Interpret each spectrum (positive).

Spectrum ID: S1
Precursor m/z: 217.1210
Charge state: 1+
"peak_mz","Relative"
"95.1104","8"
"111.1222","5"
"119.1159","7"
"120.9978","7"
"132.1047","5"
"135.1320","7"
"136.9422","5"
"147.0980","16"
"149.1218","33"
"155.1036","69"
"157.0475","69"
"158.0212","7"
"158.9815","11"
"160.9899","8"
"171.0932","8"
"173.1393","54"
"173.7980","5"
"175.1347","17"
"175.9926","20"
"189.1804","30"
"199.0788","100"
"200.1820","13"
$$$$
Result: Tentative composition C14H17O2+. This scan alone may not settle the call. Much of the strong signal is not assigned to this ion. Retention time: 7.5 min.

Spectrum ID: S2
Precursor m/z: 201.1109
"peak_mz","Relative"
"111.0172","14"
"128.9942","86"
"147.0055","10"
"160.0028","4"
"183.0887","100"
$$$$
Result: Tentative composition C10H17O4+. Much of the strong signal is not assigned to this ion. Retention time: 7.6 min.

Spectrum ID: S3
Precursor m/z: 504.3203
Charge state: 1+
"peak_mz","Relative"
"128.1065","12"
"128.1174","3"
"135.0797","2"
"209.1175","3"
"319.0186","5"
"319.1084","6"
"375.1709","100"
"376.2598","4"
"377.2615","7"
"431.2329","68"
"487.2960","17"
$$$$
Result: Tentative composition C29H47NO4P+. Retention time: 7.9 min.
Annotated peaks: 487.2960 = C29H44O4P+ (NH3 lost); 431.2329 = C25H36O4P+ (C4H11N lost); 375.1709 = C21H28O4P+; 319.1084 = C17H20O4P+
Ranked candidates for C29H43O4P [M+NH4]+: 0.47 CC(C)(C)c1cc2c(c(C(C)(C)C)c1)OP(=O)(O)Oc1c(cc(C(C)(C)C)cc1C(C)(C)C)C2; 0.53 other

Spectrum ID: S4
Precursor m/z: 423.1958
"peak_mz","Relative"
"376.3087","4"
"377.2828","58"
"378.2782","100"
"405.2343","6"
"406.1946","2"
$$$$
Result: Tentative composition C20H32NaO8+. Another ion of the same compound would help confirm this. Much of the strong signal is not assigned to this ion. Retention time: 8.0 min.

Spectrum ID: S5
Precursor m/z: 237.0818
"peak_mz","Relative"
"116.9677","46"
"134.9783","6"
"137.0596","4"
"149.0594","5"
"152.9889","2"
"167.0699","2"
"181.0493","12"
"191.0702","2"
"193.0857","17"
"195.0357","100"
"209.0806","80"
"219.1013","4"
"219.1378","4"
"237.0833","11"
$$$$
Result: Likely calcium adduct ion: CaC8H21O3S+. Retention time: 8.0 min.

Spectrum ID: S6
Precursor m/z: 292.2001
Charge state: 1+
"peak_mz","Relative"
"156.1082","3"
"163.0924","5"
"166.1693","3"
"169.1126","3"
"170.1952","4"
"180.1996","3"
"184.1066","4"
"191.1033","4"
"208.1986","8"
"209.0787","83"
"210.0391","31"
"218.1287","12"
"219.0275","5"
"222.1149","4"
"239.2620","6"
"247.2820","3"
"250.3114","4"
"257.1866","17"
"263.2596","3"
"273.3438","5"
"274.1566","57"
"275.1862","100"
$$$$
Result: The ion is C16H26N3O2+. This scan alone may not settle the call. Much of the strong signal is not assigned to this ion. Retention time: 8.2 min.

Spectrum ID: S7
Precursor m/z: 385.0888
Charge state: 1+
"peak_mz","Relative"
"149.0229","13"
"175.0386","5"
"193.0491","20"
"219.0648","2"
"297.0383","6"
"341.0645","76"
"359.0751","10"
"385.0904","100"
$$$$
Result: Tentative composition C20H17O8+. Retention time: 8.2 min.
Annotated peaks: 385.0904 = C20H17O8+ (precursor); 359.0751 = C18H15O8+ (C2H2 lost); 341.0645 = C18H13O7+ (C2H4O lost); 297.0383 = C16H9O6+ (C4H8O2 lost); 193.0491 = C10H9O4+; 175.0386 = C10H7O3+; 149.0229 = C8H5O3+

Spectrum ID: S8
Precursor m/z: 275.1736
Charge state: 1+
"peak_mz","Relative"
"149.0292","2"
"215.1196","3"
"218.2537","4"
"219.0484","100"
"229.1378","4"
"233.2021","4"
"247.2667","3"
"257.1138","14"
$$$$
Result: Tentative composition C16H23N2O2+. This scan alone may not settle the call. Much of the strong signal is not assigned to this ion. Retention time: 8.3 min.

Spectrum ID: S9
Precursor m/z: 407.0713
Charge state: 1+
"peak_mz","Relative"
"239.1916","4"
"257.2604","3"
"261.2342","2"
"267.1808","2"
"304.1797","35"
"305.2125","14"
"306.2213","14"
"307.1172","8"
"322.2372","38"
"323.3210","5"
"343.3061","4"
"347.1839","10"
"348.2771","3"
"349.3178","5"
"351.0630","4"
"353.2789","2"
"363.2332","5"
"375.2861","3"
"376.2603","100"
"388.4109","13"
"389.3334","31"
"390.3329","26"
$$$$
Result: Tentative composition C20H16NaO8+. Another ion of the same compound would help confirm this. Much of the strong signal is not assigned to this ion. Retention time: 8.3 min.

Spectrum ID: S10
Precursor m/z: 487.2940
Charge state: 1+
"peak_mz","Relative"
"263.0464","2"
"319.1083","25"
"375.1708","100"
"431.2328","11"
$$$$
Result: Tentatively CC(C)(C)c1cc2c(c(C(C)(C)C)c1)OP(=O)(O)Oc1c(cc(C(C)(C)C)cc1C(C)(C)C)C2 (C29H43O4P, [M+H]+). Class: Organic phosphoric acids and derivatives. Retention time: 8.4 min.
Annotated peaks: 431.2328 = C25H36O4P+ (C4H8 lost); 375.1708 = C21H28O4P+; 319.1083 = C17H20O4P+
Ranked candidates for C29H43O4P [M+H]+: 0.54 CC(C)(C)c1cc2c(c(C(C)(C)C)c1)OP(=O)(O)Oc1c(cc(C(C)(C)C)cc1C(C)(C)C)C2; 0.04 CC(C)(C)c1ccc2c(C(C)(C)C)c1Cc1c(C(C)(C)C)ccc(c1C(C)(C)C)OP(=O)(O)O2; 0.04 COP1(=O)Oc2c(cc(C(C)(C)C)cc2C(C)(C)C)-c2cc(C(C)(C)C)cc(C(C)(C)C)c2O1; 0.04 CC(C)(C)c1cc2c(c(C(C)(C)C)c1)Cc1c(cc(C(C)(C)C)cc1C(C)(C)C)OP(=O)(O)O2; 0.34 other

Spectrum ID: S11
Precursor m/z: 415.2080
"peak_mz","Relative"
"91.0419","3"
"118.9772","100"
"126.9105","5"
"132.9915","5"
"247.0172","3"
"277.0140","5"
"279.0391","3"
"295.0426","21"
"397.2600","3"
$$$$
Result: Tentative composition C24H31O6+. This scan alone may not settle the call. Much of the strong signal is not assigned to this ion. Retention time: 8.4 min.

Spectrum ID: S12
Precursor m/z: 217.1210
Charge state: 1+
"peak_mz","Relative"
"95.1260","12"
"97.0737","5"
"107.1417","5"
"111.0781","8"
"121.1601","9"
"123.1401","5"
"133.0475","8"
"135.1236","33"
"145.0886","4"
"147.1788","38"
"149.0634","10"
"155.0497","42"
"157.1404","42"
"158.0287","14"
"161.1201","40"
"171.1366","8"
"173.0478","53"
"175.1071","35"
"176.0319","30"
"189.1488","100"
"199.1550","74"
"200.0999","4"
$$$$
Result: The ion is C14H17O2+. This scan alone may not settle the call. Much of the strong signal is not assigned to this ion. Retention time: 8.6 min.

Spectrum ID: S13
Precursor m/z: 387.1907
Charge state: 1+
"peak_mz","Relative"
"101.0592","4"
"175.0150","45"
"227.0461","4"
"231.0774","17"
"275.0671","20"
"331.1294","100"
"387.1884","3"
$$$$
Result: Precursor loses C4H8 to 331.1294. Candidate ion formulas, none certain: C19H32O6P+, score 0.54. The first would be C19H31O6P as [M+H]+. If C19H32O6P+: main product ions: 331.1294 C15H24O6P+, 275.0671 C11H16O6P+, 231.0774 C10H16O4P+, 227.0461 C10H12O4P+, 175.0150 C6H8O4P+, 101.0592 C5H9O2+. Retention time: 8.7 min.

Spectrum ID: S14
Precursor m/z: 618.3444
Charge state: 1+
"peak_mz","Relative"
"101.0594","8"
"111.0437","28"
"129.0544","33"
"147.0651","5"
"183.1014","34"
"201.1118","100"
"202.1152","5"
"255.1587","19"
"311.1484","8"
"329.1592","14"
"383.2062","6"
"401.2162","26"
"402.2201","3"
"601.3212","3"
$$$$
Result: Tentatively (AA-BD)3 cyclic, O=C1CCCCC(=O)OCCCCOC(=O)CCCCC(=O)OCCCCOC(=O)CCCCC(=O)OCCCCO1 (C30H48O12, [M+NH4]+). Class: Carboxylic acids and derivatives. Retention time: 8.7 min.
Annotated peaks: 401.2162 = C20H33O8+; 383.2062 = C20H31O7+; 329.1592 = C16H25O7+; 311.1484 = C16H23O6+; 255.1587 = C14H23O4+; 201.1118 = C10H17O4+; 183.1014 = C10H15O3+; 147.0651 = C6H11O4+; 129.0544 = C6H9O3+; 111.0437 = C6H7O2+; 101.0594 = C5H9O2+
Ranked candidates for C30H48O12 [M+NH4]+: 0.67 (AA-BD)3 cyclic, O=C1CCCCC(=O)OCCCCOC(=O)CCCCC(=O)OCCCCOC(=O)CCCCC(=O)OCCCCO1; 0.33 other

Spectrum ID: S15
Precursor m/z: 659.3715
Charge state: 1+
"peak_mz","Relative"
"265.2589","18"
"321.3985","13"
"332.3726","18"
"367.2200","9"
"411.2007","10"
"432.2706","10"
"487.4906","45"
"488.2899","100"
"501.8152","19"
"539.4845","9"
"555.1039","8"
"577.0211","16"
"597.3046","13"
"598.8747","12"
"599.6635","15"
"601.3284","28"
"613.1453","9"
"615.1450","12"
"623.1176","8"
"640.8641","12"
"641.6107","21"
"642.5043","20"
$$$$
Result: Tentative composition C35H56NaO10+. Much of the strong signal is not assigned to this ion. Retention time: 8.8 min.

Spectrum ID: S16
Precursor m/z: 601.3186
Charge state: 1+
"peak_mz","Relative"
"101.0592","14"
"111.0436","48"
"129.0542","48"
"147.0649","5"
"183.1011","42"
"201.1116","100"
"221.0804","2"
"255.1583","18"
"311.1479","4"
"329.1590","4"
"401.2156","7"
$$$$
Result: Likely (AA-BD)3 cyclic, O=C1CCCCC(=O)OCCCCOC(=O)CCCCC(=O)OCCCCOC(=O)CCCCC(=O)OCCCCO1 (C30H48O12, [M+H]+). Class: Carboxylic acids and derivatives. Retention time: 8.8 min.
Annotated peaks: 401.2156 = C20H33O8+; 255.1583 = C14H23O4+; 201.1116 = C10H17O4+; 183.1011 = C10H15O3+; 147.0649 = C6H11O4+; 129.0542 = C6H9O3+; 111.0436 = C6H7O2+; 101.0592 = C5H9O2+
Ranked candidates for C30H48O12 [M+H]+: 0.81 (AA-BD)3 cyclic, O=C1CCCCC(=O)OCCCCOC(=O)CCCCC(=O)OCCCCOC(=O)CCCCC(=O)OCCCCO1; 0.19 other

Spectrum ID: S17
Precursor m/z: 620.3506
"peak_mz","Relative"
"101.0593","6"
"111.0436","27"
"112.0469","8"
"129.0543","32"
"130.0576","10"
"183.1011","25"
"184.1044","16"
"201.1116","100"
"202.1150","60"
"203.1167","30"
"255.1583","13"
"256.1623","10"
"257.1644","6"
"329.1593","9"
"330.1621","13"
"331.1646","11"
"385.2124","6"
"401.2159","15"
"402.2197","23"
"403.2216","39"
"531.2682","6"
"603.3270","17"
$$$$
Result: Tentative composition C30H52NO12+. The selected precursor is its M+2 isotope peak. Retention time: 8.9 min.

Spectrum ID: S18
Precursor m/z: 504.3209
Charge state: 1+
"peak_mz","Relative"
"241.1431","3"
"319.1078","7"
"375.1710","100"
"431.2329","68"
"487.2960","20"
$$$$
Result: Tentative composition C29H47NO4P+. Retention time: 8.9 min.
Annotated peaks: 487.2960 = C29H44O4P+ (NH3 lost); 431.2329 = C25H36O4P+ (C4H11N lost); 375.1710 = C21H28O4P+; 319.1078 = C17H20O4P+
Ranked candidates for C29H43O4P [M+NH4]+: 0.47 CC(C)(C)c1cc2c(c(C(C)(C)C)c1)OP(=O)(O)Oc1c(cc(C(C)(C)C)cc1C(C)(C)C)C2; 0.53 other

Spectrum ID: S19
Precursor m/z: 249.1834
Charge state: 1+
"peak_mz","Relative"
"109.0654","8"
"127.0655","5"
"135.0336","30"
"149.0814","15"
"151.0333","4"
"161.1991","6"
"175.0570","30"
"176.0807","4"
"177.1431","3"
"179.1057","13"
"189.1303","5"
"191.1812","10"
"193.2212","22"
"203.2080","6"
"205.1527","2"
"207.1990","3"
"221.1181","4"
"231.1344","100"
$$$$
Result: The ion is C16H25O2+. This scan alone may not settle the call. Much of the strong signal is not assigned to this ion. Retention time: 9.0 min.

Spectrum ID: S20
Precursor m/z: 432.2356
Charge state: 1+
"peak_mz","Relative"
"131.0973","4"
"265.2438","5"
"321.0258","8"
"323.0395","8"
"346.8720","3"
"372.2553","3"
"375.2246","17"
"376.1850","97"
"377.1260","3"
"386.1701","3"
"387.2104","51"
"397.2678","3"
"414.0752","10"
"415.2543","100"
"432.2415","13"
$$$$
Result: Tentative composition C24H34NO6+. Another ion of the same compound would help confirm this. Much of the strong signal is not assigned to this ion. Retention time: 9.2 min.

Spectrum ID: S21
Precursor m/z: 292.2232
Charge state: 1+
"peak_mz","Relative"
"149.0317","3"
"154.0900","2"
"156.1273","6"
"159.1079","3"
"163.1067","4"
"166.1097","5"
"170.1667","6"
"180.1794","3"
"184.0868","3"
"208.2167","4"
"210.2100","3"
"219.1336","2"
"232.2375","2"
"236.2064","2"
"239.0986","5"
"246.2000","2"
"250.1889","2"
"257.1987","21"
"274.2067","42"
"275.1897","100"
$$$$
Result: Tentative composition C16H31NNaO2+. Another ion of the same compound would help confirm this. Much of the strong signal is not assigned to this ion. Retention time: 9.2 min.

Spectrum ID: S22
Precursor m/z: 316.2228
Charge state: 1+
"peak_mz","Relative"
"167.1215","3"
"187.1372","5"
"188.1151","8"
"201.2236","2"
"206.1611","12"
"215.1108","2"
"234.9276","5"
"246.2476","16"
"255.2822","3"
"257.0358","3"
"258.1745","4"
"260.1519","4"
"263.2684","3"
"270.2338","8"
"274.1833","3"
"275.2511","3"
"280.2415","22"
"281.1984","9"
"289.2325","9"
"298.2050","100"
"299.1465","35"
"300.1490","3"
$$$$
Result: The ion is C18H31NNaO2+. Another ion of the same compound would help confirm this. Much of the strong signal is not assigned to this ion. Retention time: 9.2 min.

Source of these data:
Source: Homo sapiens
Acquired on: LTQ Orbitrap Velos
Treatment: mock infection
Method: lipidomics, positive mode
Material: Calu-3 2B4 cells
Time: 24 hours
Project: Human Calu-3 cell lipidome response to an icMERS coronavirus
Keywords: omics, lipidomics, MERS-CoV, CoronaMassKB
